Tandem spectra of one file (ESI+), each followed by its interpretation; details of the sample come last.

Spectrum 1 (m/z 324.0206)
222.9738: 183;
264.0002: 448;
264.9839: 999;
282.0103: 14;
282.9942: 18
Ranked ion formulas (unconfirmed): C10H14NO7S2+ 0.29. Precursor loses C2H4O2 to 264.0002. Retention time: 5242 s.

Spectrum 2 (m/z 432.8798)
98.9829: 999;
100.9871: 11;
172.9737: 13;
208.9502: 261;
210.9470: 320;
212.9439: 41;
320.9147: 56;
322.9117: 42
Reads as inorganic or metal-containing ion. Retention time: 5243 s.

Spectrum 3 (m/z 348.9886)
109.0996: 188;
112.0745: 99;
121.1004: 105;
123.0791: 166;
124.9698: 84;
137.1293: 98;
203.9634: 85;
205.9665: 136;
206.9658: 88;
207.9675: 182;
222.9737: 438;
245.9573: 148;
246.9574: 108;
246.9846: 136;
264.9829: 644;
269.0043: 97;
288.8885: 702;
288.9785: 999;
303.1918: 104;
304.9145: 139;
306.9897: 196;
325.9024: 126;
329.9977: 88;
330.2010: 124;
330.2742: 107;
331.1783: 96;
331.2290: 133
Reads as inorganic or metal-containing ion. Retention time: 5268 s.

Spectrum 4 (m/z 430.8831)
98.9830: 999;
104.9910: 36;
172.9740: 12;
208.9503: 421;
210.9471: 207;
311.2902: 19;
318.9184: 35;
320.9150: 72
Reads as inorganic or metal-containing ion. Retention time: 5273 s.

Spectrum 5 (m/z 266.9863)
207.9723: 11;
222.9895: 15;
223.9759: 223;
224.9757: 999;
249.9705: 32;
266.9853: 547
Reads as inorganic or metal-containing ion. Retention time: 5289 s.

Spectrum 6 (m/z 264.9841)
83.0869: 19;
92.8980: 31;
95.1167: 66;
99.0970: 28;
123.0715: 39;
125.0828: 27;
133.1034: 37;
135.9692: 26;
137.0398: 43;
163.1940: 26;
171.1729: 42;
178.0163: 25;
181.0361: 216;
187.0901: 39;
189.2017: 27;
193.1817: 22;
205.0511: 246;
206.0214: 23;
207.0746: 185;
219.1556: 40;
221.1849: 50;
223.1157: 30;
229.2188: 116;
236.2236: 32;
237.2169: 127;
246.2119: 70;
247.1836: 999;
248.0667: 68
Reads as inorganic or metal-containing ion. A better scan would help confirm this. Retention time: 5292 s.

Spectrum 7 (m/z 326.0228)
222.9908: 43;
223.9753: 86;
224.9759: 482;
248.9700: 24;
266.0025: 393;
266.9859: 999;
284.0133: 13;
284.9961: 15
Reads as inorganic or metal-containing ion. Retention time: 5296 s.

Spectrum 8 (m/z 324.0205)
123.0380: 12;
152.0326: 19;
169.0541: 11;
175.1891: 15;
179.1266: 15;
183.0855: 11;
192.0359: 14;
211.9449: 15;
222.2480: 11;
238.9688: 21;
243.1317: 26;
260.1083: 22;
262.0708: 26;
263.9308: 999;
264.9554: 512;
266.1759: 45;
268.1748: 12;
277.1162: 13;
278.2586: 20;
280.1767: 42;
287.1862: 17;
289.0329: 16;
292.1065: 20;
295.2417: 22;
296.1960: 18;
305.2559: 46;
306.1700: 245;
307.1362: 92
Reads as inorganic or metal-containing ion. Retention time: 5306 s.

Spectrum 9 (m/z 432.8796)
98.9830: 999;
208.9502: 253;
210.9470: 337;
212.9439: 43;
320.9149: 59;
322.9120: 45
Reads as inorganic or metal-containing ion. Retention time: 5306 s.

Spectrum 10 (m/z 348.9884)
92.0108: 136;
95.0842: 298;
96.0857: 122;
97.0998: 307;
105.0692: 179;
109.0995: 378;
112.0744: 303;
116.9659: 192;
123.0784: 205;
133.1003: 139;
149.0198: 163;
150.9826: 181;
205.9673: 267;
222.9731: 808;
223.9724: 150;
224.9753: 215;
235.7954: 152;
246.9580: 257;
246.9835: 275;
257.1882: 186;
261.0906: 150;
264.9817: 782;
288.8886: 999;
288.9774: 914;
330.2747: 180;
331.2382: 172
Reads as inorganic or metal-containing ion. Retention time: 5331 s.

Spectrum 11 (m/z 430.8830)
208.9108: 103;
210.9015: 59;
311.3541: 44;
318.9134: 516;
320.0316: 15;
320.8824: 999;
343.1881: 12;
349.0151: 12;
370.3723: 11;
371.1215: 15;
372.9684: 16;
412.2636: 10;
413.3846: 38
Reads as inorganic or metal-containing ion. Retention time: 5336 s.

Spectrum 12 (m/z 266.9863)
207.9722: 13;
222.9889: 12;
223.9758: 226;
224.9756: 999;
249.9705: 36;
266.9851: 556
Reads as inorganic or metal-containing ion. Retention time: 5352 s.

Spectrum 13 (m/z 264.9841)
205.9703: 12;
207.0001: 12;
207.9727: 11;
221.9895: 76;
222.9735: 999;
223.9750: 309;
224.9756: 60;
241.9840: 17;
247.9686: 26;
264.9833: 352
Reads as inorganic or metal-containing ion. Retention time: 5354 s.

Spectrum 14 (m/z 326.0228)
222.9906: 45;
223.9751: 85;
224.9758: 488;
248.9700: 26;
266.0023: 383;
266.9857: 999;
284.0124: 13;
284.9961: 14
Reads as inorganic or metal-containing ion. Retention time: 5358 s.

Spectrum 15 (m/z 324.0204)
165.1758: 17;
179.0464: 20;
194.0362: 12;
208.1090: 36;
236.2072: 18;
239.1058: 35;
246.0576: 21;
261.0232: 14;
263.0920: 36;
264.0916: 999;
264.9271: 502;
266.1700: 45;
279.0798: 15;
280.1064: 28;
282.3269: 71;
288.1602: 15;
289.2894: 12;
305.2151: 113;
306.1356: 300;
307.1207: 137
Reads as inorganic or metal-containing ion. A better scan would help confirm this. Retention time: 5368 s.

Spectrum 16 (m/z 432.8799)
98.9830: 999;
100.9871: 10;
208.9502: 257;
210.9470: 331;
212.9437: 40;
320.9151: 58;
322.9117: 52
Reads as inorganic or metal-containing ion. Retention time: 5368 s.

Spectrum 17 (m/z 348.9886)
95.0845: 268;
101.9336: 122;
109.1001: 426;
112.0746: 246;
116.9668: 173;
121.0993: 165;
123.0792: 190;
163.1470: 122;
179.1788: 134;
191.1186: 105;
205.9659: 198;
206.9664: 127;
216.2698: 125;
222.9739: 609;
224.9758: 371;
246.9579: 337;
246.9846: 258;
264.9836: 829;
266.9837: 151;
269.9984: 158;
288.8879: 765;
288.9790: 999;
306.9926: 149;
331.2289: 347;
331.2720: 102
Reads as inorganic or metal-containing ion. Retention time: 5393 s.

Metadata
Organism or sample type: Homo sapiens
Acquired on: LTQ Orbitrap Velos
This injection: material: cultured lung cells, lipid extract; extract: MPLEx chloroform/methanol, organic phase (lipids); strain: Calu-3; method: lipidomics LC-MS/MS, positive mode, C18 column, LTQ Orbitrap Velos; treatment: pandemic H1N1 influenza virus (Cal04); time: 0 h
Study: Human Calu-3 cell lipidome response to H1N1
